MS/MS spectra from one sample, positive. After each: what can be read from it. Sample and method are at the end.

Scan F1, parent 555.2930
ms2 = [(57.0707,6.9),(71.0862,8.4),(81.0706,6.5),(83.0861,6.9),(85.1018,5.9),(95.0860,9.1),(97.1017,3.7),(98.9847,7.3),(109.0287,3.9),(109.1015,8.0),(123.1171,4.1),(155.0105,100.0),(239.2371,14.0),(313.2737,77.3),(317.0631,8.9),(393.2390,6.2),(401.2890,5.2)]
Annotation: Likely the lipid LPI 16:0 (C25H49O12P, [M+H-H2O]+). Observed at 7.5 min.
Peaks:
  317.0631: C9H18O10P+
  313.2737: C19H37O3+
  239.2371: C16H31O+
  155.0105: C3H8O5P+
  123.1171: C9H15+
  109.1015: C8H13+
  98.9847: H4O4P+
  95.0860: C7H11+
  85.1018: C6H13+
  83.0861: C6H11+
  81.0706: C6H9+
  71.0862: C5H11+
  57.0707: C4H9+

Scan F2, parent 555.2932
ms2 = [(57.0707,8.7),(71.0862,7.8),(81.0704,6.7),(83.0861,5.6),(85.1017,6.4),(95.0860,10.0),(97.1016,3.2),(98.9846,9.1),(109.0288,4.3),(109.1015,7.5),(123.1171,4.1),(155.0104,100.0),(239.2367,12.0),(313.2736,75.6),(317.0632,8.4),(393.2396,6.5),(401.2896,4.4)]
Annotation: Likely the lipid LPI 16:0 (C25H49O12P, [M+H-H2O]+). Observed at 7.5 min.
Peaks:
  401.2896: C22H41O6+
  317.0632: C9H18O10P+
  313.2736: C19H37O3+
  239.2367: C16H31O+
  155.0104: C3H8O5P+
  123.1171: C9H15+
  109.1015: C8H13+
  109.0288: C6H5O2+
  98.9846: H4O4P+
  95.0860: C7H11+
  85.1017: C6H13+
  83.0861: C6H11+
  81.0704: C6H9+
  71.0862: C5H11+
  57.0707: C4H9+

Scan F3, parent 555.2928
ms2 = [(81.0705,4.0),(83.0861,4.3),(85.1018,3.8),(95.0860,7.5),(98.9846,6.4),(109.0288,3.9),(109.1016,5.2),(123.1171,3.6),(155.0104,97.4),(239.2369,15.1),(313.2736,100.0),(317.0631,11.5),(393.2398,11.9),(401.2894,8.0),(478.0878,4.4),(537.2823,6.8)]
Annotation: Likely the lipid LPI 16:0 (C25H49O12P, [M+H-H2O]+). Observed at 7.5 min.
Peaks:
  537.2823: C25H46O10P+ loss of H2O
  401.2894: C22H41O6+
  393.2398: C19H38O6P+
  317.0631: C9H18O10P+
  313.2736: C19H37O3+
  239.2369: C16H31O+
  155.0104: C3H8O5P+
  109.1016: C8H13+
  98.9846: H4O4P+
  95.0860: C7H11+
  83.0861: C6H11+

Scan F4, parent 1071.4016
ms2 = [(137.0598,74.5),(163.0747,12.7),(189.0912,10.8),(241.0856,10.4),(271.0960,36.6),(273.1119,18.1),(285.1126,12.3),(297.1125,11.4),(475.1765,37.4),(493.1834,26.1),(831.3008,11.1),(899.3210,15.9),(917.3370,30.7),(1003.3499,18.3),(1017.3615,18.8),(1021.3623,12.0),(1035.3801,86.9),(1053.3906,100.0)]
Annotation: Losses from the precursor: H2O to 1053.3906, 2 H2O to 1035.3801. Observed at 7.4 min.

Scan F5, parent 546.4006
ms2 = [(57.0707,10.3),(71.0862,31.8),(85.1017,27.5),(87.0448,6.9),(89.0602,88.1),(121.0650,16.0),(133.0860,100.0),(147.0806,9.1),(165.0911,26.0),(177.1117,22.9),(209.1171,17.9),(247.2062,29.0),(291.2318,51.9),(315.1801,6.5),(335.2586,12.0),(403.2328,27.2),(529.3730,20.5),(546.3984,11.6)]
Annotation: [M+NH4]+ of C29H52O8; a weak lead is CCCCCCCCCc1ccc(OCCOCCOCCOCCOCCOCCOCCO)cc1 or something close to it. Class: Benzene and substituted derivatives. Observed at 7.3 min.
Candidates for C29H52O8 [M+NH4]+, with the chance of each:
  CCCCCCCCCc1ccc(OCCOCCOCCOCCOCCOCCOCCO)cc1 22%
  CCCCCCC(C)(C)c1ccc(OCCOCCOCCOCCOCCOCCOCCO)cc1 18%
  none of these 60%
Peaks:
  546.3984: precursor
  403.2328: C20H35O8+
  315.1801: C16H27O6+
  291.2318: C19H31O2+
  247.2062: C17H27O+
  209.1171: C12H17O3+
  165.0911: C10H13O2+
  147.0806: C10H11O+
  121.0650: C8H9O+
  87.0448: C4H7O2+
  85.1017: C6H13+
  71.0862: C5H11+
  57.0707: C4H9+

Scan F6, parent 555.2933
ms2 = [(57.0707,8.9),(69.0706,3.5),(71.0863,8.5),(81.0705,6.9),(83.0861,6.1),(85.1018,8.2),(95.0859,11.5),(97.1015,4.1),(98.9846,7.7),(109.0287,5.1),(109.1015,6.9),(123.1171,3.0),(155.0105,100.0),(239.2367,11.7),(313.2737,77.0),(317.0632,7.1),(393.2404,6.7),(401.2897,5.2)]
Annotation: Likely the lipid LPI 16:0 (C25H49O12P, [M+H-H2O]+). Observed at 7.6 min.
Peaks:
  401.2897: C22H41O6+
  393.2404: C19H38O6P+
  317.0632: C9H18O10P+
  313.2737: C19H37O3+
  239.2367: C16H31O+
  155.0105: C3H8O5P+
  109.1015: C8H13+
  109.0287: C6H5O2+
  98.9846: H4O4P+
  97.1015: C7H13+
  95.0859: C7H11+
  85.1018: C6H13+
  83.0861: C6H11+
  81.0705: C6H9+
  71.0863: C5H11+
  57.0707: C4H9+

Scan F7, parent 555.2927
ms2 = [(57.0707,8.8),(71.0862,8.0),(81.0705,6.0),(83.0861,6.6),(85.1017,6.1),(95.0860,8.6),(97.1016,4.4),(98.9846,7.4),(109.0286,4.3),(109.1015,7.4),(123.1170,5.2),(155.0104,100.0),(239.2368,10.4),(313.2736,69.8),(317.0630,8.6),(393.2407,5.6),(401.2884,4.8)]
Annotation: Likely the lipid LPI 16:0 (C25H49O12P, [M+H-H2O]+). Observed at 7.4 min.
Peaks:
  393.2407: C19H38O6P+
  317.0630: C9H18O10P+
  313.2736: C19H37O3+
  239.2368: C16H31O+
  155.0104: C3H8O5P+
  123.1170: C9H15+
  109.1015: C8H13+
  109.0286: C6H5O2+
  98.9846: H4O4P+
  97.1016: C7H13+
  95.0860: C7H11+
  85.1017: C6H13+
  83.0861: C6H11+
  81.0705: C6H9+
  71.0862: C5H11+
  57.0707: C4H9+

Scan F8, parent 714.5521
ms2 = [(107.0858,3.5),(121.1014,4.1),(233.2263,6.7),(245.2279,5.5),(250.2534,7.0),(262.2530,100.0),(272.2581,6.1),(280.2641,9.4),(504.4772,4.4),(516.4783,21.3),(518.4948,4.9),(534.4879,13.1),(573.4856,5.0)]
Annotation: A weak lead: HexCer 34:2;O3, C40H75NO9, [M+H]+. Observed at 7.6 min.
Peaks:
  534.4879: C34H64NO3+
  518.4948: C34H64NO2+
  516.4783: C34H62NO2+
  504.4772: C33H62NO2+
  280.2641: C18H34NO+
  262.2530: C18H32N+
  250.2534: C17H32N+
  245.2279: C18H29+
  233.2263: C17H29+
  121.1014: C9H13+

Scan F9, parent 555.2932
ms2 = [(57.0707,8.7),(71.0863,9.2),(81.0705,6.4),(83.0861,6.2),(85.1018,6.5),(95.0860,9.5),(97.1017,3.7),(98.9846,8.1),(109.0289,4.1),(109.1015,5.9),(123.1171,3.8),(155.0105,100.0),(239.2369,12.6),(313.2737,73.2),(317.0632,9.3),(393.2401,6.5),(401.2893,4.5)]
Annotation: Likely the lipid LPI 16:0 (C25H49O12P, [M+H-H2O]+). Observed at 7.4 min.
Peaks:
  393.2401: C19H38O6P+
  317.0632: C9H18O10P+
  313.2737: C19H37O3+
  239.2369: C16H31O+
  155.0105: C3H8O5P+
  109.1015: C8H13+
  109.0289: C6H5O2+
  98.9846: H4O4P+
  95.0860: C7H11+
  85.1018: C6H13+
  83.0861: C6H11+
  81.0705: C6H9+
  71.0863: C5H11+
  57.0707: C4H9+

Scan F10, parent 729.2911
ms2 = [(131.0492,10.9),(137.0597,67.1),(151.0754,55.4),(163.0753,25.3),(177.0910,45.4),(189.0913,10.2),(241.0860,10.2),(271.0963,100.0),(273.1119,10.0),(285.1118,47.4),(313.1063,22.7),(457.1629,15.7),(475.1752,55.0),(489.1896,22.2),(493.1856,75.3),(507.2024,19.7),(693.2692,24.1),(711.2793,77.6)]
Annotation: The ion is C41H45O12+. Class: Furanoid lignans. Observed at 7.4 min.
Peaks:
  693.2692: C41H41O10+ loss of 2 H2O
  507.2024: C29H31O8+
  493.1856: C28H29O8+
  475.1752: C28H27O7+
  273.1119: C16H17O4+
  271.0963: C16H15O4+
  241.0860: C15H13O3+
  189.0913: C12H13O2+
  177.0910: C11H13O2+
  163.0753: C10H11O2+
  151.0754: C9H11O2+
  137.0597: C8H9O2+
  131.0492: C9H7O+

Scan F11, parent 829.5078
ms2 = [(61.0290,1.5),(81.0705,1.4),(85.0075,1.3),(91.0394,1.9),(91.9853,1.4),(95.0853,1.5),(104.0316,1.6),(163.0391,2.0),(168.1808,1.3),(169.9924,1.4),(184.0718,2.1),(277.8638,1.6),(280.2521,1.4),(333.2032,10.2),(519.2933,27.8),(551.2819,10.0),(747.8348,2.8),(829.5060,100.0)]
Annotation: Low-mass fragments fit 95.0853 C7H11+, 91.0394 C3H7O3+, 61.0290 C2H5O2+. Observed at 7.6 min.

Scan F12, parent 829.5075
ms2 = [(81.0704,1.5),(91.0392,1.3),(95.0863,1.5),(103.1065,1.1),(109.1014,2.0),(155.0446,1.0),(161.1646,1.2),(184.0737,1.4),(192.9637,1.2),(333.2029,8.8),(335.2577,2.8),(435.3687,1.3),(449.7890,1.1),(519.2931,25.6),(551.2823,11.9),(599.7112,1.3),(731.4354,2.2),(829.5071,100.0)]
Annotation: Low-mass fragments fit 109.1014 C8H13+, 95.0863 C7H11+, 81.0704 C6H9+. Observed at 7.6 min.

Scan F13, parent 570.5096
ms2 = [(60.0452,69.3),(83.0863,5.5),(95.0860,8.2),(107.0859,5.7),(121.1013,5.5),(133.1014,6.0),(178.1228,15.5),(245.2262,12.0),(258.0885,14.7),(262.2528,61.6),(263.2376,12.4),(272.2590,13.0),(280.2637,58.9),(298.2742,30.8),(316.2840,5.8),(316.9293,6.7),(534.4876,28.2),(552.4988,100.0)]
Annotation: Likely formula C34H67NO5 ([M+H]+, ion C34H68NO5+). Observed at 7.5 min.
Peaks:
  552.4988: C34H66NO4+ loss of H2O
  534.4876: C34H64NO3+ loss of 2 H2O
  298.2742: C18H36NO2+
  280.2637: C18H34NO+
  272.2590: C16H34NO2+
  263.2376: C18H31O+
  262.2528: C18H32N+
  245.2262: C18H29+
  178.1228: C11H16NO+
  133.1014: C10H13+
  121.1013: C9H13+
  107.0859: C8H11+
  95.0860: C7H11+
  83.0863: C6H11+
  60.0452: C2H6NO+

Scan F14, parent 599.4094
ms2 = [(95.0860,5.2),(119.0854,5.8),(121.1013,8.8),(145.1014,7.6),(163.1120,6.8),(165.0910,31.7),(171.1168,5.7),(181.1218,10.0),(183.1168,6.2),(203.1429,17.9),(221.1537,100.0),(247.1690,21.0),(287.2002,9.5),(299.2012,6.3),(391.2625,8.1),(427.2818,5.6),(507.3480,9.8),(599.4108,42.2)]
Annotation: Tentative composition C40H55O4+. Observed at 7.5 min.
Peaks:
  599.4108: precursor
  507.3480: C33H47O4+ loss of C7H8
  299.2012: C20H27O2+
  221.1537: C14H21O2+
  203.1429: C14H19O+
  183.1168: C14H15+
  171.1168: C13H15+
  165.0910: C10H13O2+
  163.1120: C11H15O+
  145.1014: C11H13+
  121.1013: C9H13+
  119.0854: C9H11+
  95.0860: C7H11+

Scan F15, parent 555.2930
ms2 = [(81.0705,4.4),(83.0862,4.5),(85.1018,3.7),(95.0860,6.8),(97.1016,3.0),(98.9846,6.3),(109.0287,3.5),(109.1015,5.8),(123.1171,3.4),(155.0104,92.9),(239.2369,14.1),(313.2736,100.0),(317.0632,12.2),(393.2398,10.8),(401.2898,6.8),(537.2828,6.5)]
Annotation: Likely the lipid LPI 16:0 (C25H49O12P, [M+H-H2O]+). Observed at 7.5 min.
Peaks:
  537.2828: C25H46O10P+ loss of H2O
  401.2898: C22H41O6+
  393.2398: C19H38O6P+
  317.0632: C9H18O10P+
  313.2736: C19H37O3+
  239.2369: C16H31O+
  155.0104: C3H8O5P+
  109.1015: C8H13+
  98.9846: H4O4P+
  95.0860: C7H11+
  83.0862: C6H11+
  81.0705: C6H9+

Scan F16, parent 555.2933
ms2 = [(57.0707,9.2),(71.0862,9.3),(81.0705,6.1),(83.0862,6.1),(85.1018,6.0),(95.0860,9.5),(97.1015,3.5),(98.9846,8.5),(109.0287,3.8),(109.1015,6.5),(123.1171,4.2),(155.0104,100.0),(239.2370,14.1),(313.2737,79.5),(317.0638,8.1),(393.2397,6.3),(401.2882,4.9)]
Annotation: Likely the lipid LPI 16:0 (C25H49O12P, [M+H-H2O]+). Observed at 7.6 min.
Peaks:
  393.2397: C19H38O6P+
  317.0638: C9H18O10P+
  313.2737: C19H37O3+
  239.2370: C16H31O+
  155.0104: C3H8O5P+
  123.1171: C9H15+
  109.1015: C8H13+
  98.9846: H4O4P+
  95.0860: C7H11+
  85.1018: C6H13+
  83.0862: C6H11+
  81.0705: C6H9+
  71.0862: C5H11+
  57.0707: C4H9+

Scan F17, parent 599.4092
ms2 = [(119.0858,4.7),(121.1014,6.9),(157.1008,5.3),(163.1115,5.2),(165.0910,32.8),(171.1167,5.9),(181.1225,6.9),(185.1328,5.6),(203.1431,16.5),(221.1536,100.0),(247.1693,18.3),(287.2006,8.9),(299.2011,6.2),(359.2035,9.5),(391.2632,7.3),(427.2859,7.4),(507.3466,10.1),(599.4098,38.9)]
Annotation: Tentative composition C40H55O4+. Observed at 7.4 min.
Peaks:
  599.4098: precursor
  507.3466: C33H47O4+ loss of C7H8
  427.2859: C27H39O4+
  391.2632: C27H35O2+
  299.2011: C20H27O2+
  287.2006: C19H27O2+
  247.1693: C16H23O2+
  221.1536: C14H21O2+
  203.1431: C14H19O+
  185.1328: C14H17+
  181.1225: C11H17O2+
  171.1167: C13H15+
  165.0910: C10H13O2+
  163.1115: C11H15O+
  157.1008: C12H13+
  121.1014: C9H13+
  119.0858: C9H11+

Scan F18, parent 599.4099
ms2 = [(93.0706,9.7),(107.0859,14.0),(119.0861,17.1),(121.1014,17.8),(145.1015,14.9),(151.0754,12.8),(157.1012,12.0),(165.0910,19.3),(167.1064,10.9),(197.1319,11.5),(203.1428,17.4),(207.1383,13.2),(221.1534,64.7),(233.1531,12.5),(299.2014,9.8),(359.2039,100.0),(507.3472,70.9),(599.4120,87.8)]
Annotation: The ion is C40H55O4+. Class: Prenol lipids. Observed at 7.4 min.
Peaks:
  599.4120: precursor
  507.3472: C33H47O4+ loss of C7H8
  299.2014: C20H27O2+
  221.1534: C14H21O2+
  207.1383: C13H19O2+
  203.1428: C14H19O+
  167.1064: C10H15O2+
  165.0910: C10H13O2+
  157.1012: C12H13+
  151.0754: C9H11O2+
  145.1015: C11H13+
  121.1014: C9H13+
  119.0861: C9H11+
  107.0859: C8H11+
  93.0706: C7H9+

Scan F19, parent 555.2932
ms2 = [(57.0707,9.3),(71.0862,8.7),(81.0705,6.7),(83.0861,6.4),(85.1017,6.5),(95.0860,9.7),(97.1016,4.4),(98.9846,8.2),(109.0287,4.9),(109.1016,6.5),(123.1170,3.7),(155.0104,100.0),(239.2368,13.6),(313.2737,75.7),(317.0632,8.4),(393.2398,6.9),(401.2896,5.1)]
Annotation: Likely the lipid LPI 16:0 (C25H49O12P, [M+H-H2O]+). Observed at 7.4 min.
Peaks:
  401.2896: C22H41O6+
  393.2398: C19H38O6P+
  317.0632: C9H18O10P+
  313.2737: C19H37O3+
  239.2368: C16H31O+
  155.0104: C3H8O5P+
  109.1016: C8H13+
  109.0287: C6H5O2+
  98.9846: H4O4P+
  97.1016: C7H13+
  95.0860: C7H11+
  85.1017: C6H13+
  83.0861: C6H11+
  81.0705: C6H9+
  71.0862: C5H11+
  57.0707: C4H9+

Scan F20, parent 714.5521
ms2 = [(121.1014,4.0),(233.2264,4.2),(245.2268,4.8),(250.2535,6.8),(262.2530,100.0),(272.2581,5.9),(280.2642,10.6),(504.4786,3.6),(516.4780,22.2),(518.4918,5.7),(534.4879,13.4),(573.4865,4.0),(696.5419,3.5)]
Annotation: A weak lead: HexCer 34:2;O3, C40H75NO9, [M+H]+. Observed at 7.5 min.
Peaks:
  534.4879: C34H64NO3+
  516.4780: C34H62NO2+
  280.2642: C18H34NO+
  262.2530: C18H32N+
  250.2535: C17H32N+
  245.2268: C18H29+
  233.2264: C17H29+
  121.1014: C9H13+

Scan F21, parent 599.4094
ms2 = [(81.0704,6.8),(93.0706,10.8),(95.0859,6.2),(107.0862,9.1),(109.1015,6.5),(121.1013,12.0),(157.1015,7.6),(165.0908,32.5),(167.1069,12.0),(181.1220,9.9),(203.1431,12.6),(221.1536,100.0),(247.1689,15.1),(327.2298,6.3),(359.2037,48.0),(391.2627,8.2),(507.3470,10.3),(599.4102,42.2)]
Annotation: Tentative composition C40H55O4+. Class: Prenol lipids. Observed at 7.5 min.
Peaks:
  599.4102: precursor
  507.3470: C33H47O4+ loss of C7H8
  221.1536: C14H21O2+
  203.1431: C14H19O+
  181.1220: C11H17O2+
  167.1069: C10H15O2+
  165.0908: C10H13O2+
  157.1015: C12H13+
  121.1013: C9H13+
  109.1015: C8H13+
  107.0862: C8H11+
  95.0859: C7H11+
  93.0706: C7H9+
  81.0704: C6H9+

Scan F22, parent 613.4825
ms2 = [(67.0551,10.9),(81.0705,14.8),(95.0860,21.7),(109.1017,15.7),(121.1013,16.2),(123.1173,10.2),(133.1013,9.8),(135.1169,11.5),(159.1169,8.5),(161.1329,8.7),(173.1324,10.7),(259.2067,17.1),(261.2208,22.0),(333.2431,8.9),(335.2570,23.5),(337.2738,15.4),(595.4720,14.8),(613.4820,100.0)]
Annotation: The ion is C39H65O5+. Class: Glycerolipids. Observed at 7.3 min.
Peaks:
  613.4820: precursor
  595.4720: C39H63O4+ loss of H2O
  337.2738: C21H37O3+
  333.2431: C21H33O3+
  259.2067: C18H27O+
  173.1324: C13H17+
  161.1329: C12H17+
  159.1169: C12H15+
  135.1169: C10H15+
  133.1013: C10H13+
  123.1173: C9H15+
  121.1013: C9H13+
  109.1017: C8H13+
  95.0860: C7H11+
  81.0705: C6H9+
  67.0551: C5H7+

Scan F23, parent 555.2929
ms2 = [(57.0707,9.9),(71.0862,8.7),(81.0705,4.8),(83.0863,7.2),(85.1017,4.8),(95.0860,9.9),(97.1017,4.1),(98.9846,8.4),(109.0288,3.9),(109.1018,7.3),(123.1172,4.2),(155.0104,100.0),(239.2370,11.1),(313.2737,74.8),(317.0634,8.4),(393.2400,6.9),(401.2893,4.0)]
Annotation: Likely the lipid LPI 16:0 (C25H49O12P, [M+H-H2O]+). Observed at 7.3 min.
Peaks:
  393.2400: C19H38O6P+
  317.0634: C9H18O10P+
  313.2737: C19H37O3+
  239.2370: C16H31O+
  155.0104: C3H8O5P+
  123.1172: C9H15+
  109.1018: C8H13+
  98.9846: H4O4P+
  97.1017: C7H13+
  95.0860: C7H11+
  85.1017: C6H13+
  83.0863: C6H11+
  81.0705: C6H9+
  71.0862: C5H11+
  57.0707: C4H9+

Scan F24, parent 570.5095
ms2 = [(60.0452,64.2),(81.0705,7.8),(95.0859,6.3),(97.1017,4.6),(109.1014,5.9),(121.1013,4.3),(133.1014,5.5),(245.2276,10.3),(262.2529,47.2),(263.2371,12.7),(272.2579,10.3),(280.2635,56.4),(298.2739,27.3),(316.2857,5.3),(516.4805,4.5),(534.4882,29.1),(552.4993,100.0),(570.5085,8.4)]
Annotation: Likely formula C34H67NO5 ([M+H]+, ion C34H68NO5+). Observed at 7.5 min.
Peaks:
  570.5085: precursor
  552.4993: C34H66NO4+ loss of H2O
  534.4882: C34H64NO3+ loss of 2 H2O
  516.4805: C34H62NO2+ loss of 3 H2O
  316.2857: C18H38NO3+
  298.2739: C18H36NO2+
  280.2635: C18H34NO+
  263.2371: C18H31O+
  262.2529: C18H32N+
  245.2276: C18H29+
  133.1014: C10H13+
  121.1013: C9H13+
  109.1014: C8H13+
  97.1017: C7H13+
  95.0859: C7H11+
  81.0705: C6H9+
  60.0452: C2H6NO+

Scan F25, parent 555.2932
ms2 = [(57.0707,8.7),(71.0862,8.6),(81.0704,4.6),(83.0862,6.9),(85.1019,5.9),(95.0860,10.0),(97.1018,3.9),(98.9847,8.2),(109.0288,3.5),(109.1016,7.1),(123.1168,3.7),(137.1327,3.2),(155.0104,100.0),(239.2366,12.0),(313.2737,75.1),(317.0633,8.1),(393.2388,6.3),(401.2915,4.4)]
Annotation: Likely the lipid LPI 16:0 (C25H49O12P, [M+H-H2O]+). Observed at 7.4 min.
Peaks:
  401.2915: C22H41O6+
  317.0633: C9H18O10P+
  313.2737: C19H37O3+
  155.0104: C3H8O5P+
  109.1016: C8H13+
  98.9847: H4O4P+
  95.0860: C7H11+
  85.1019: C6H13+
  83.0862: C6H11+
  81.0704: C6H9+
  71.0862: C5H11+
  57.0707: C4H9+

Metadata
Species: Forsythia
Instrument: Orbitrap Fusion
Study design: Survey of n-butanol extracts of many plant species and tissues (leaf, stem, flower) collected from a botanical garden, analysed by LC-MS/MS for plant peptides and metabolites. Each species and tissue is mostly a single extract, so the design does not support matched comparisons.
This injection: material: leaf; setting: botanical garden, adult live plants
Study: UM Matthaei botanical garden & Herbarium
